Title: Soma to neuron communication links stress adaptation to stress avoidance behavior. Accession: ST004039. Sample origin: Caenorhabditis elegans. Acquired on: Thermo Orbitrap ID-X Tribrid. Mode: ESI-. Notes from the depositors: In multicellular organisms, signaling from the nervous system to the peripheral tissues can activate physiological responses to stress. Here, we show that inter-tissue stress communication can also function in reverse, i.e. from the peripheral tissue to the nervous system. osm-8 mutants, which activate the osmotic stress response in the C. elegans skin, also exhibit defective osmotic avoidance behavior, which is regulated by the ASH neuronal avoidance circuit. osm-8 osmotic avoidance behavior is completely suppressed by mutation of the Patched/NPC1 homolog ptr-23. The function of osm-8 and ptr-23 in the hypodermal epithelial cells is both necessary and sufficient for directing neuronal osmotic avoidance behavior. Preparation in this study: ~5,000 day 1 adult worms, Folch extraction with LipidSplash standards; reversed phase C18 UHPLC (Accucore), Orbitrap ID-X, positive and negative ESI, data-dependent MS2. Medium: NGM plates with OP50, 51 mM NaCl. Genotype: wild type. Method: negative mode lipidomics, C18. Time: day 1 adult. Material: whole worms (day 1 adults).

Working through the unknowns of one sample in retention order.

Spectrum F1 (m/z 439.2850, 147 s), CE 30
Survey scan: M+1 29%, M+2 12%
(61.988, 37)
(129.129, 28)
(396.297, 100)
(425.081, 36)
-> Composition C28H39O4-; not identified further. This scan alone may not settle the call. Much of the strong signal is not assigned to this ion.

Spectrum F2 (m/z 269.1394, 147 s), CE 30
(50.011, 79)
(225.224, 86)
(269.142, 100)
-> Ion formula probably C14H21O5-. This scan alone may not settle the call. The spectrum may be mixed.

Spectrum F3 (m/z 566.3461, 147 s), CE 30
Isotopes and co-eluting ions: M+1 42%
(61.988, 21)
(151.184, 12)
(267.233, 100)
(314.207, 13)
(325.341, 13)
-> Composition C27H53NO9P-; not identified further. Class: Glycerophospholipids. This scan alone may not settle the call.
Fragment ions: 267.233 = C17H31O2-
